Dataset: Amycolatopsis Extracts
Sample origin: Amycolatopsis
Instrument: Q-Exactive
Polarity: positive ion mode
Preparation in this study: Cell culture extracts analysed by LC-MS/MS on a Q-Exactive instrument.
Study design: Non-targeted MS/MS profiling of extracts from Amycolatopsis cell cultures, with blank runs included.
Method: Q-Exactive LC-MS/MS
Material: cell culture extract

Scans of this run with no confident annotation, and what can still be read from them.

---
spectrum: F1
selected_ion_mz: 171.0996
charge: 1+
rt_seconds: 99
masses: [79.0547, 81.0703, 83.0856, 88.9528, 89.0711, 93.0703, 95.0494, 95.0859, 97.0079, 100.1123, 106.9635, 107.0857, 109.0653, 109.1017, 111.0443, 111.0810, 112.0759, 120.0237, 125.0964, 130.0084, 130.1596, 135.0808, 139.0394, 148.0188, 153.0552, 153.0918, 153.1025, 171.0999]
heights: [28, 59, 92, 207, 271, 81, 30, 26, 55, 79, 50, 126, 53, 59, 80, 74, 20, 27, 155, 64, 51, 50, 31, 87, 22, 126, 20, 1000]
No confident formula. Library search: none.

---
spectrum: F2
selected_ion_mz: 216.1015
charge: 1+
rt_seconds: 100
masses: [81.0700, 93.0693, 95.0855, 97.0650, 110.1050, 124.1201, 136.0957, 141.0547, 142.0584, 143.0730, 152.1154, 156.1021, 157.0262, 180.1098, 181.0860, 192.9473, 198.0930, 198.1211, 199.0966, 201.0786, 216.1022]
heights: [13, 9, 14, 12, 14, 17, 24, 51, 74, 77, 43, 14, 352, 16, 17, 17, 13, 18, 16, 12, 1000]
Best ion formula, uncertain: C13H14NO2+. This scan alone may not settle the call.

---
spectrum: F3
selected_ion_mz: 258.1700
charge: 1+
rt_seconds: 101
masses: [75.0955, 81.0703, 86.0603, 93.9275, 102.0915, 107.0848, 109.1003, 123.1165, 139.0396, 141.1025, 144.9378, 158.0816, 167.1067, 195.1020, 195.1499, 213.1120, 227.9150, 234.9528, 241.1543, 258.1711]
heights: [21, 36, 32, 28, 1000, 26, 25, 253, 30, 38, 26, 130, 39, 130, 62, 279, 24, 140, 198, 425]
label: [null, null, null, null, null, null, null, "C9H15+", null, null, null, "C7H12NO3+", null, "C11H15O3+ loss of C2H9NO", null, "C11H17O4+ loss of C2H7N", null, null, null, "C13H24NO4+ (precursor)"]
Ion formula C13H24NO4+; adduct and structure open. This scan alone may not settle the call. (p = 0.94)

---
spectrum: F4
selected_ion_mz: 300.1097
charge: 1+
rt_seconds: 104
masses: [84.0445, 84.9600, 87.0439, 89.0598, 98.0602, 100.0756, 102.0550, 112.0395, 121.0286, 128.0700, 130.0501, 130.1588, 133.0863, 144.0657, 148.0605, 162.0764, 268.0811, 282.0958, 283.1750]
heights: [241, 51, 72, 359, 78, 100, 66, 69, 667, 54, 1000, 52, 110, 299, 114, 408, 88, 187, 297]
Ranked ion formulas (unconfirmed): C13H18NO7+ (88% of fragment height). If right, neutral C13H17NO7, [M+H]+. Assuming C13H18NO7+: peaks explained: 282.0958 C13H16NO6+, 268.0811 C12H14NO6+, 162.0764 C6H12NO4+, 148.0605 C5H10NO4+, 144.0657 C6H10NO3+, 133.0863 C6H13O3+, 130.0501 C5H8NO3+, 128.0700 C6H10NO2+, 121.0286 C7H5O2+, 112.0395 C5H6NO2+, 102.0550 C4H8NO2+, 100.0756 C5H10NO+, 98.0602 C5H8NO+, 89.0598 C4H9O2+, 87.0439 C4H7O2+, 84.0445 C4H6NO+. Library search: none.

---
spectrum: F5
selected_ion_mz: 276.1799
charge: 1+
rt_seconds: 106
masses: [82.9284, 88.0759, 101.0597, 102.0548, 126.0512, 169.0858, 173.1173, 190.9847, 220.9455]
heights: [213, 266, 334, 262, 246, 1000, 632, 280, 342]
Fragments with one fitting formula: 102.0548 C4H8NO2+, 88.0759 C4H10NO+. No confident formula. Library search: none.

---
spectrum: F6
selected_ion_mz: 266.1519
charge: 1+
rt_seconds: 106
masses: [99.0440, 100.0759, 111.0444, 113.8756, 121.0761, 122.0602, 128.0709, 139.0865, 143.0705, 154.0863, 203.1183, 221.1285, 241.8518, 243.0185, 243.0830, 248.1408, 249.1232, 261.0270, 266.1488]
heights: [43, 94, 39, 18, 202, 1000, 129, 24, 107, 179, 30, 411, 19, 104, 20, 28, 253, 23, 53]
label: ["C5H7O2+", "C5H10NO+", null, null, "C7H9N2+", "C7H8NO+", "C6H10NO2+", null, "C7H11O3+", "C8H12NO2+", null, "C12H17N2O2+ loss of CH3NO", null, null, null, null, "C13H17N2O3+ loss of NH3", null, "C13H20N3O3+ (precursor)"]
Ion C13H20N3O3+, likely [M+H]+ of C13H19N3O3; structure open. (p = 0.84)

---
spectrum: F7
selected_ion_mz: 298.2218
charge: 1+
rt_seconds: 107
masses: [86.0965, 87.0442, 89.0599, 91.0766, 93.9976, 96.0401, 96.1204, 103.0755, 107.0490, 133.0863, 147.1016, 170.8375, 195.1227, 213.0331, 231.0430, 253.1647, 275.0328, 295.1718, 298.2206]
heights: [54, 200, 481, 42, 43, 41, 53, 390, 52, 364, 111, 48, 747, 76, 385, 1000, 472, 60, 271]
label: [null, "C4H7O2+", "C4H9O2+", null, null, null, null, "C5H11O2+", "C7H7O+", "C6H13O3+", "C7H15O3+", null, "C8H19O5+", null, null, "C11H25O6+ loss of C2H7N", null, null, "C13H32NO6+ (precursor)"]
Ion C13H32NO6+, likely [M+NH4]+ of C13H28O6; structure open. (p = 0.90)

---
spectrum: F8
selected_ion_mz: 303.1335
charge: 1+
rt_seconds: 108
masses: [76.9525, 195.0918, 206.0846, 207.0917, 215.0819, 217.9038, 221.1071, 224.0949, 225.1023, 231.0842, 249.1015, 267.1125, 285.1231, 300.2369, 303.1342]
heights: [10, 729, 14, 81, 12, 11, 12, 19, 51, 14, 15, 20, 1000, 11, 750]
label: [null, "C13H11N2+", null, "C14H11N2+ loss of C2H8O4", null, null, null, null, "C14H13N2O+ loss of C2H6O3", null, null, null, "C16H17N2O3+ loss of H2O", null, "C16H19N2O4+ (precursor)"]
[M+H]+ of C16H18N2O4; best candidate, uncertain: Aspergillspin B, OCC(O)C(O)CC(O)c1nccc2c1[nH]c1ccccc12. (p = 0.54).
Candidates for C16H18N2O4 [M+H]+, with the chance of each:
  Aspergillspin B, OCC(O)C(O)CC(O)c1nccc2c1[nH]c1ccccc12: 0.54
  not listed: 0.46

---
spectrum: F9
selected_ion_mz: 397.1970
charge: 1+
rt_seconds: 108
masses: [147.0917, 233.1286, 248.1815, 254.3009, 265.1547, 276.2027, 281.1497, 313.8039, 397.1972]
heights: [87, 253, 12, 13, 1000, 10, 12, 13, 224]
Mass differences fit C5H8O4 to 265.1547. Fragments with one fitting formula: 147.0917 C9H11N2+. Ranked ion formulas (unconfirmed): C19H29N2O7+ (81% of fragment height). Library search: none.

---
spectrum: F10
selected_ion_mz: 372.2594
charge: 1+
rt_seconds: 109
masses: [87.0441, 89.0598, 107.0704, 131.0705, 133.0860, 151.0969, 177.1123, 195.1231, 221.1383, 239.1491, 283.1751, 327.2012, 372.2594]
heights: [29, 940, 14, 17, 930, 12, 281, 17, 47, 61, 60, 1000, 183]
label: [null, "C4H9O2+", null, null, "C6H13O3+", null, "C8H17O4+", null, null, "C10H23O6+", "C12H27O7+ loss of C4H11NO", "C14H31O8+ loss of C2H7N", "C16H38NO8+ (precursor)"]
Ion C16H38NO8+, likely [M+NH4]+ of C16H34O8; structure open. Class: Organooxygen compounds. (p = 0.87).
Candidates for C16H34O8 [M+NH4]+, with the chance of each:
  CCOCCOCCOCCOCCOCCOCCOCCO: 0.30
  CCC(O)COCCOCCOCCOCCOCCOCCO: 0.05
  not listed: 0.65

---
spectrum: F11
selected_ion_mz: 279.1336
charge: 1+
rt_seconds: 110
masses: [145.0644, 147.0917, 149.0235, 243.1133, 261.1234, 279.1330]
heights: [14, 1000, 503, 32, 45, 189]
label: [null, "C9H11N2+ (*n1cnc2cc(C)c(C)cc21)", "C8H5O3+", null, "C14H17N2O3+ loss of H2O", "C14H19N2O4+ (precursor)"]
[M+H]+ of C14H18N2O4, probably alpha-ribazole, Cc1cc2ncn(C3OC(CO)C(O)C3O)c2cc1C. Class: Nucleoside and nucleotide analogues. (p = 0.78).
Candidates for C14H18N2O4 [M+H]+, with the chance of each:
  alpha-ribazole, Cc1cc2ncn(C3OC(CO)C(O)C3O)c2cc1C: 0.78
  not listed: 0.22

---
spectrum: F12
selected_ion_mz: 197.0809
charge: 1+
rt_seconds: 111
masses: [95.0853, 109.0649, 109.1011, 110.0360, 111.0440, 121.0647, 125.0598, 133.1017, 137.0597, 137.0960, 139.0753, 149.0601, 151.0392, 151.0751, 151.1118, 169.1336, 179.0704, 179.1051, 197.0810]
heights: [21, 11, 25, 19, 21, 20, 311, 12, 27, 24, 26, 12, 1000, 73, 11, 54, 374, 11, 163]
label: [null, null, null, null, null, null, "C7H9O2+ loss of C3H4O2", null, null, null, null, null, "C8H7O3+ loss of C2H6O", "C9H11O2+ loss of CH2O2", null, null, "C10H11O3+ loss of H2O", null, "C10H13O4+ (precursor)"]
[M+H]+ of C10H12O4; best candidate, uncertain: beta-Hydroxypropiovanillone, COc1cc(C(=O)CCO)ccc1O. Class: Organooxygen compounds. (p = 0.59).
Candidates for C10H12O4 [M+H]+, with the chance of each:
  beta-Hydroxypropiovanillone, COc1cc(C(=O)CCO)ccc1O: 0.59
  3-hydroxy-1-(3-hydroxy-4-methoxyphenyl)propan-1-one, COc1ccc(C(=O)CCO)cc1O: 0.03
  not listed: 0.38

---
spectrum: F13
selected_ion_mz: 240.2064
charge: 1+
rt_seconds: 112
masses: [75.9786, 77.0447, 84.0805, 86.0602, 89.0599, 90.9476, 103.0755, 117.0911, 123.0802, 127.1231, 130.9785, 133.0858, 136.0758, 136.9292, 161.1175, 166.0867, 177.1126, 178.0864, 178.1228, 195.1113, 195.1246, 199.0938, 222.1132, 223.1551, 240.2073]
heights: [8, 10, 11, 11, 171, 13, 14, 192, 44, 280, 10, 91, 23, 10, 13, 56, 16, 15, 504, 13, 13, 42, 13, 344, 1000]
Fragments with one fitting formula: 127.1231 C7H15N2+. No confident formula. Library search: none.

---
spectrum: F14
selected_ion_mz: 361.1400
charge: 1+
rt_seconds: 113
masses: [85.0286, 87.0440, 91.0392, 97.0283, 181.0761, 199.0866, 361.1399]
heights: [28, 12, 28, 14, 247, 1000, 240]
label: [null, null, null, null, "C12H9N2+", "C12H11N2O+", "C18H21N2O6+ (precursor)"]
[M+H]+ of C18H20N2O6; probably 1-Hydroxymethyl-beta-carboline glucoside, OCC1OC(OCc2nccc3c2[nH]c2ccccc23)C(O)C(O)C1O or a near isomer. (p = 0.74).
Candidates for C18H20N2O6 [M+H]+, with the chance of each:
  1-Hydroxymethyl-beta-carboline glucoside, OCC1OC(OCc2nccc3c2[nH]c2ccccc23)C(O)C(O)C1O: 0.74
  not listed: 0.26

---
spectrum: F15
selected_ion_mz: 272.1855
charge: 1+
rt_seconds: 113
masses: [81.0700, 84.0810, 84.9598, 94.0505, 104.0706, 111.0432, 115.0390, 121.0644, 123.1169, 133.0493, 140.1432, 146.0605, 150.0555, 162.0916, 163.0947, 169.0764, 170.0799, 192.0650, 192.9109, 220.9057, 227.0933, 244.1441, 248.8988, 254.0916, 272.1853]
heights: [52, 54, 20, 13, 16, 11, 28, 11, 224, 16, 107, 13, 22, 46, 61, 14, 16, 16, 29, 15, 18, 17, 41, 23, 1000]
label: ["C6H9+", "C5H10N+", null, "C2H8NO3+", "C4H10NO2+", "C6H7O2+", "C5H7O3+", "C8H9O+", "C9H15+", "C5H9O4+", "C9H18N+", "C9H8NO+", null, null, null, null, null, null, null, null, null, null, null, null, "C14H26NO4+ (precursor)"]
Best ion formula, uncertain: C14H26NO4+. This spectrum alone may not be enough to confirm it. (p = 0.65).
Candidates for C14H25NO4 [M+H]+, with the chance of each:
  CC1(C)CC(OC(=O)CCCC(=O)O)CC(C)(C)N1: 0.21
  COC(=O)CCC(=O)OC1CC(C)(C)NC(C)(C)C1: 0.14
  CC(CC(=O)OC1CC(C)(C)NC(C)(C)C1)C(=O)O: 0.04
  not listed: 0.61
